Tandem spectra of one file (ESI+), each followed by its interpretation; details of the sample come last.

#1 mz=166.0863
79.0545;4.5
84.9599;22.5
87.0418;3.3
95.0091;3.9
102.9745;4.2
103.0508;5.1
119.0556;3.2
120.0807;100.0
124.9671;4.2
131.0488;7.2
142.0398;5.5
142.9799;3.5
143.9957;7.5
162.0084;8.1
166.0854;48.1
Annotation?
Likely Phenylalanine, NC(Cc1ccccc1)C(=O)O (C9H11NO2, [M+H]+). Likely class: Carboxylic acids and derivatives. This scan alone may not settle the call. (p = 0.88). RT = 0.6 min.
Fragment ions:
79.0545 C6H7+ from *c1ccccc1
120.0807 C8H10N+ phenylalanine immonium
131.0488 C9H7O+ (loss of H2O + NH3)
166.0854 C9H12NO2+ (precursor)
Possible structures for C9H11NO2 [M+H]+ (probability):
Phenylalanine, NC(Cc1ccccc1)C(=O)O 88%
other 12%

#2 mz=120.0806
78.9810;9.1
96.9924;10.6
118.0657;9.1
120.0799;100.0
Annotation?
Ion formula probably C8H10N+. RT = 0.6 min

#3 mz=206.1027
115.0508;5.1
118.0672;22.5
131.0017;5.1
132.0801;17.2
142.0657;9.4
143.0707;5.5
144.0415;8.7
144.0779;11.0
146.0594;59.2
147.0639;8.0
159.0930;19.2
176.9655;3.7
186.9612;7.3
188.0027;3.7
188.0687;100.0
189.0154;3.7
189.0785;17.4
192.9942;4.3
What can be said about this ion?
Low-mass fragments fit 143.0707 C7H11O3+, 132.0801 C9H10N+. RT = 1.4 min

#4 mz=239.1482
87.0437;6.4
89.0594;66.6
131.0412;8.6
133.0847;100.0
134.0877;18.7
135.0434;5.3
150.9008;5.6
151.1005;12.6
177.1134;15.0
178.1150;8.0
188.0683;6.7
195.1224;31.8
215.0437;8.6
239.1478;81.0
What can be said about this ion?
Likely pentaethylene glycol, OCCOCCOCCOCCOCCO (C10H22O6, [M+H]+). Likely class: Organooxygen compounds. This scan alone may not settle the call. (p = 0.86). RT = 1.7 min.
Fragment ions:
87.0437 C4H7O2+
89.0594 C4H9O2+ from *CCOCCO
133.0847 C6H13O3+ from *CCOCCOCCO
195.1224 C8H19O5+ (loss of C2H4O)
239.1478 C10H23O6+ (precursor)
Possible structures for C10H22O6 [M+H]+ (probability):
pentaethylene glycol, OCCOCCOCCOCCOCCO 86%
other 14%

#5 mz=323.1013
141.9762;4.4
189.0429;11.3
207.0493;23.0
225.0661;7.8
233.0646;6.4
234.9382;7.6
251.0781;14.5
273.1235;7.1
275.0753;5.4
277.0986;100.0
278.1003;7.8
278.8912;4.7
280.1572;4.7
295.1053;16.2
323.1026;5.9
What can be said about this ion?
Ion formula probably C18H15N2O4+. This scan alone may not settle the call. RT = 1.7 min

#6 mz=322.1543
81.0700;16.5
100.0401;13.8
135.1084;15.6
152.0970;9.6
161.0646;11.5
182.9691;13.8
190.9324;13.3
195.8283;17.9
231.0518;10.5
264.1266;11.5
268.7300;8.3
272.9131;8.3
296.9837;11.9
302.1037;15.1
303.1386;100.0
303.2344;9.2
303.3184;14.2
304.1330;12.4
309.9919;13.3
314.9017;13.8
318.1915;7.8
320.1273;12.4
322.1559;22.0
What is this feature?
Ion formula probably C19H20N3O2+. This scan alone may not settle the call. RT = 1.9 min

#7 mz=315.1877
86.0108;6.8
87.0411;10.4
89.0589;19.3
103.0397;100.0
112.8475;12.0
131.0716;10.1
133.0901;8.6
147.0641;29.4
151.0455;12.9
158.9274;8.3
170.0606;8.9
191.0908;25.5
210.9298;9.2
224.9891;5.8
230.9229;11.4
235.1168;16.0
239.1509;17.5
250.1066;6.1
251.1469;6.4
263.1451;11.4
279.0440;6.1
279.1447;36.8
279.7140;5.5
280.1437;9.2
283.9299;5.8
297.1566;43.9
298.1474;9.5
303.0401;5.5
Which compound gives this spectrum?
Low-mass fragments fit 103.0397 C4H7O3+, 89.0589 C4H9O2+. Possible markers: 89.0589 (polyethylene glycol unit). RT = 2.1 min

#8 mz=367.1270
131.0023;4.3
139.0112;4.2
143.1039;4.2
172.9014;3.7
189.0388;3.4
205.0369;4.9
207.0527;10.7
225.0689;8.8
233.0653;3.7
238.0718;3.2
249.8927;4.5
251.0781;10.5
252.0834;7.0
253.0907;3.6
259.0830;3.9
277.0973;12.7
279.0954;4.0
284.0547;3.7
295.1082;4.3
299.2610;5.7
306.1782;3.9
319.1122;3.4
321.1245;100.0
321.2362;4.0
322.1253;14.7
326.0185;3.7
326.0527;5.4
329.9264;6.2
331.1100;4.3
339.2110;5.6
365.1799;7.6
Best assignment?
Ion formula probably C20H19N2O5+. This scan alone may not settle the call. (p = 0.81). RT = 2.1 min.
Fragment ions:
207.0527 C10H9NO4+•
251.0781 C12H13NO5+•
277.0973 C17H13N2O2+ (loss of C3H6O3)
279.0954 C13H15N2O5+ (loss of C7H4)
295.1082 C17H15N2O3+ (loss of C3H4O2)
321.1245 C19H17N2O3+ (loss of CH2O2)

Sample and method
Organism or sample type: Homo sapiens
Mass spectrometer: maXis
Study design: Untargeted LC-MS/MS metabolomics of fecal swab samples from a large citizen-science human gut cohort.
Clinical group: healthy
Extract: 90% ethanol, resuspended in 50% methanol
Material: feces
Dataset: AmericanGut3K dataset
